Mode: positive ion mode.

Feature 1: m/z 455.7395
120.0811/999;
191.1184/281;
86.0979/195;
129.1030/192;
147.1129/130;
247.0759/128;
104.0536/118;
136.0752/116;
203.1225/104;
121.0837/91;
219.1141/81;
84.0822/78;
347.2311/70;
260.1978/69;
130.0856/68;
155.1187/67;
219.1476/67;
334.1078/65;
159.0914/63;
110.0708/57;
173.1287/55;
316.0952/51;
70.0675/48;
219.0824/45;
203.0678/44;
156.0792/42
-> Small ions: 155.1187 C8H15N2O+, 147.1129 C6H15N2O2+, 129.1030 C6H13N2O+, 120.0811 C8H10N+. Possible markers: 120.0811 (phenylalanine immonium). Observed at 3.3 min.

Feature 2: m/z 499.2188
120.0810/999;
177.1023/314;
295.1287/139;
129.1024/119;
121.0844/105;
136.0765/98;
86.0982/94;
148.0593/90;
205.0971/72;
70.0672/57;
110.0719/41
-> Tentative composition C25H31N4O7+. Confidence 0.79. Observed at 3.3 min.
Assigned peaks: m/z 110.0719 C5H8N3+; m/z 120.0810 C8H10N+; m/z 129.1024 C6H13N2O+; m/z 136.0765 C8H10NO+; m/z 177.1023 C10H13N2O+; m/z 205.0971 C11H13N2O2+; m/z 295.1287 C14H19N2O5+

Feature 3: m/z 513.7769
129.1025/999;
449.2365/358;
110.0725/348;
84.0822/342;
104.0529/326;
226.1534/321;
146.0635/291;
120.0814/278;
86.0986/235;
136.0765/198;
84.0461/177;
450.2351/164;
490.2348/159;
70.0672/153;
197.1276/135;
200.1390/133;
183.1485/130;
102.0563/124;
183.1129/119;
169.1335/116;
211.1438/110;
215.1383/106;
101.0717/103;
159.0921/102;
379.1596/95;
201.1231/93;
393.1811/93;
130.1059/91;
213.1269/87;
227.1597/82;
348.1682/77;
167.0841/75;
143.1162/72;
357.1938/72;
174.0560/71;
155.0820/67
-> Small ions: 159.0921 C10H11N2+, 155.0820 C7H11N2O2+, 136.0765 C8H10NO+, 120.0814 C8H10N+, 101.0717 C4H9N2O+. Possible markers: 136.0765 (tyrosine immonium), 120.0814 (phenylalanine immonium). Observed at 3.3 min.

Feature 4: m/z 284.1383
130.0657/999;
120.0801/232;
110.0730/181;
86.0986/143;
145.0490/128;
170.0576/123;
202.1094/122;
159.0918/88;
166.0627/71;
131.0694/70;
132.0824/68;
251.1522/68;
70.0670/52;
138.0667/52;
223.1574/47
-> Small ions: 159.0918 C10H11N2+, 138.0667 C6H8N3O+, 130.0657 C9H8N+. Possible markers: 130.0657 (indole methylene). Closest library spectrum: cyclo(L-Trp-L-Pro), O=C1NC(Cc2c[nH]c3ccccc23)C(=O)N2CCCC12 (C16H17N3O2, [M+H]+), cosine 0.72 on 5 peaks; too weak to name it. Observed at 3.3 min.

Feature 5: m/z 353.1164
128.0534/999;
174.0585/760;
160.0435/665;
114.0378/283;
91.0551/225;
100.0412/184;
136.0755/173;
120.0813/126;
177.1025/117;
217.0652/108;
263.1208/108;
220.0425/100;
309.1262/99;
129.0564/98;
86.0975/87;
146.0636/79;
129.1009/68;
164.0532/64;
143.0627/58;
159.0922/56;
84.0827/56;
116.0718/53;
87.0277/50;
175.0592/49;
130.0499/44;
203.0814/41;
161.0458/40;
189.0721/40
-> [M+H]+ of C16H20N2O5S; best candidate, uncertain: Benzylpenicilloic acid, CC1(C)SC(C(NC(=O)Cc2ccccc2)C(=O)O)NC1C(=O)O. Likely class: Carboxylic acids and derivatives. Confidence 0.68. Observed at 3.4 min.
Structure candidates for C16H20N2O5S [M+H]+, most likely first: Benzylpenicilloic acid, CC1(C)SC(C(NC(=O)Cc2ccccc2)C(=O)O)NC1C(=O)O, p=0.68; CC1(C)C(C(=O)O)N2C(=O)C(NC(=O)Cc3ccccc3)C2[SH]1O, p=0.07; something else, p=0.25
Assigned peaks: m/z 86.0975 C5H12N+; m/z 91.0551 C7H7+; m/z 114.0378 C5H8NS+; m/z 116.0718 C5H10NO2+; m/z 120.0813 C8H10N+; m/z 128.0534 C6H10NS+; m/z 130.0499 C5H8NO3+; m/z 136.0755 C8H10NO+; m/z 146.0636 C6H12NOS+; m/z 159.0922 C10H11N2+; m/z 160.0435 C6H10NO2S+; m/z 164.0532 C9H10NS+; m/z 174.0585 C7H12NO2S+; m/z 177.1025 C10H13N2O+; m/z 203.0814 C11H11N2O2+; m/z 217.0652 C8H13N2O3S+; m/z 220.0425 C11H10NO2S+

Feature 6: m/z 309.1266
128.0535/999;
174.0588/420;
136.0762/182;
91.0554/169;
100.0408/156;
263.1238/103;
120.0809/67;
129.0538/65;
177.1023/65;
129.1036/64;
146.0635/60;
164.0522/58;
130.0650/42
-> Likely benzylpenilloic acid, CC1(C)SC(CNC(=O)Cc2ccccc2)NC1C(=O)O (C15H20N2O3S, [M+H]+). Likely class: Carboxylic acids and derivatives. Confidence 0.77. Observed at 3.4 min.
Structure candidates for C15H20N2O3S [M+H]+, most likely first: benzylpenilloic acid, CC1(C)SC(CNC(=O)Cc2ccccc2)NC1C(=O)O, p=0.77; something else, p=0.23
Assigned peaks: m/z 91.0554 C7H7+ benzyl/tropylium; m/z 120.0809 C8H10N+; m/z 128.0535 C6H10NS+; m/z 129.1036 C6H13N2O+; m/z 130.0650 C9H8N+; m/z 136.0762 C8H10NO+ from *NC(=O)Cc1ccccc1; m/z 146.0635 C6H12NOS+; m/z 174.0588 C7H12NO2S+ from *CC1NC(C(=O)O)C(C)(C)S1; m/z 177.1023 C10H13N2O+

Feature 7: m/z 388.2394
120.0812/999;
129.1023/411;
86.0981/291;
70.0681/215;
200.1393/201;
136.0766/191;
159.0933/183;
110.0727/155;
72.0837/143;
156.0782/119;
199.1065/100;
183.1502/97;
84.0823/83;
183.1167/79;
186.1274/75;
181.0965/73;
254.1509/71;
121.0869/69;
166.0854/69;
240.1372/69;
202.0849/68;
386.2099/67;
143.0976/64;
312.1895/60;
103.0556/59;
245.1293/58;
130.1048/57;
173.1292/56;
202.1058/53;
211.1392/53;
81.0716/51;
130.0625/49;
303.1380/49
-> Small ions: 173.1292 C8H17N2O2+, 136.0766 C8H10NO+, 120.0812 C8H10N+. Possible markers: 136.0766 (tyrosine immonium), 120.0812 (phenylalanine immonium). Observed at 3.4 min.

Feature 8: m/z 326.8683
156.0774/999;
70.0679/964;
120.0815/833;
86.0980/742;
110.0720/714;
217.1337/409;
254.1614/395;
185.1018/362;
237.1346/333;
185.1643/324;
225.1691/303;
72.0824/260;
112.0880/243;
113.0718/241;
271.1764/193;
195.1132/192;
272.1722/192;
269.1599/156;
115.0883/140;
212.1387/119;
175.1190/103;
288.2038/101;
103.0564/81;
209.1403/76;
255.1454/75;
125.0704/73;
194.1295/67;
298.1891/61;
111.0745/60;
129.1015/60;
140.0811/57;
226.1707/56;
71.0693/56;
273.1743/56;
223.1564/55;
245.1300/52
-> Small ions: 120.0815 C8H10N+, 113.0718 C5H9N2O+. Possible markers: 120.0815 (phenylalanine immonium). Observed at 3.4 min.

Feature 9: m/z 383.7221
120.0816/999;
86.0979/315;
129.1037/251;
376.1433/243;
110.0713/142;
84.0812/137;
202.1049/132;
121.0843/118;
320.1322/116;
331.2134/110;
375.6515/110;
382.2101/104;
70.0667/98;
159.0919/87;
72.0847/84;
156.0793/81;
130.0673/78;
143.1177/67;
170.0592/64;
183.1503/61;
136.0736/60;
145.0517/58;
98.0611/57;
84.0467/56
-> Small ions: 159.0919 C10H11N2+, 120.0816 C8H10N+, 110.0713 C5H8N3+, 98.0611 C5H8NO+, 84.0812 C5H10N+. Possible markers: 120.0816 (phenylalanine immonium). Observed at 3.4 min.

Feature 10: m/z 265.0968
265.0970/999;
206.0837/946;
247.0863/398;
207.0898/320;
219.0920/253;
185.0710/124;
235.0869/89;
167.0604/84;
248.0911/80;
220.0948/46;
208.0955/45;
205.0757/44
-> Likely Perlolyrine, OCc1ccc(-c2nccc3c2[nH]c2ccccc23)o1 (C16H12N2O2, [M+H]+). Confidence 0.74. Observed at 3.4 min.
Structure candidates for C16H12N2O2 [M+H]+, most likely first: Perlolyrine, OCc1ccc(-c2nccc3c2[nH]c2ccccc23)o1, p=0.74; something else, p=0.26
Assigned peaks: m/z 167.0604 C11H7N2+ from *c1nccc2c1[nH]c1ccccc12; m/z 185.0710 C11H9N2O+; m/z 206.0837 C14H10N2+•; m/z 219.0920 C15H11N2+; m/z 235.0869 C15H11N2O+; m/z 247.0863 C16H11N2O+; m/z 265.0970 C16H13N2O2+ precursor

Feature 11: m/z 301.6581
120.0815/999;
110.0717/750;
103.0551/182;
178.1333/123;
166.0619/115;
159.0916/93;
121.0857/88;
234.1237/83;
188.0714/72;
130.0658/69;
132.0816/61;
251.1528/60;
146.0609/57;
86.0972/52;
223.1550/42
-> Small ions: 86.0972 C5H12N+. Observed at 3.4 min.

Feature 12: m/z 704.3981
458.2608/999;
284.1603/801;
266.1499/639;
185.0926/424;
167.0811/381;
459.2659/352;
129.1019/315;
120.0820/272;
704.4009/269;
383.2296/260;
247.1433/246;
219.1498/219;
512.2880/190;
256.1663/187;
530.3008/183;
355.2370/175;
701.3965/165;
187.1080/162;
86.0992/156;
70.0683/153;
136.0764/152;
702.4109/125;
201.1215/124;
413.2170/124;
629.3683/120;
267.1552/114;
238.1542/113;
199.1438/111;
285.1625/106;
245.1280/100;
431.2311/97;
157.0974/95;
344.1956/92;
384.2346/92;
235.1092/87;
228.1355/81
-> Mass differences fit C2H5NO2 to 629.3683. Small ions: 136.0764 C8H10NO+, 120.0820 C8H10N+. Possible markers: 136.0764 (tyrosine immonium), 120.0820 (phenylalanine immonium). Observed at 3.5 min.

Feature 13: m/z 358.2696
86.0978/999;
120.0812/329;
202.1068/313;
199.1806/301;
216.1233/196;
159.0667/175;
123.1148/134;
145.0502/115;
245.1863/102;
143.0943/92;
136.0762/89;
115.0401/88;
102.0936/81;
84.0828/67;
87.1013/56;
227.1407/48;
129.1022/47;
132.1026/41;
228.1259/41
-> The ion is C18H36N3O4+. Observed at 3.5 min.

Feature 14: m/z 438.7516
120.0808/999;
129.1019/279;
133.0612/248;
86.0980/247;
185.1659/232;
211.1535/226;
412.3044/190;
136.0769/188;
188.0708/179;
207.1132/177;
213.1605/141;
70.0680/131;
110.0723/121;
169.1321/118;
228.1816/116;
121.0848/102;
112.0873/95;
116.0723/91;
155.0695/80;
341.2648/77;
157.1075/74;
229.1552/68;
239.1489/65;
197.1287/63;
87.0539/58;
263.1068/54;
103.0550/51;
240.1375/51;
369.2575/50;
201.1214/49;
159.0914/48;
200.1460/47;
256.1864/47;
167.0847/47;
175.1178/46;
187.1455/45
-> Small ions: 136.0769 C8H10NO+, 120.0808 C8H10N+, 112.0873 C5H10N3+, 103.0550 C8H7+. Possible markers: 136.0769 (tyrosine immonium), 120.0808 (phenylalanine immonium). Observed at 3.5 min.

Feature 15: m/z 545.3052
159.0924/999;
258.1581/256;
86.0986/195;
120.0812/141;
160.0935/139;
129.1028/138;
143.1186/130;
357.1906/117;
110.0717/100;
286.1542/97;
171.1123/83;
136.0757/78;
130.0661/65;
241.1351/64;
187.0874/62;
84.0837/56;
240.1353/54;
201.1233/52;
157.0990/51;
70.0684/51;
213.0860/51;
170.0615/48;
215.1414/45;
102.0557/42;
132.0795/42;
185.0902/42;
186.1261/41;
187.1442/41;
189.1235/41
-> Small ions: 159.0924 C10H11N2+, 143.1186 C7H15N2O+, 130.0661 C9H8N+, 129.1028 C6H13N2O+, 120.0812 C8H10N+, 110.0717 C5H8N3+. Possible markers: 159.0924 (tryptophan immonium). Observed at 3.5 min.

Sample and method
Source given for the study: Mus musculus
Instrument: impact
Preparation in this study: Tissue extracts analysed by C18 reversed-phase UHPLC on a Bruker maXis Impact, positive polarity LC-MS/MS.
Method: C18 RP-UHPLC positive maXis Impact
Keywords: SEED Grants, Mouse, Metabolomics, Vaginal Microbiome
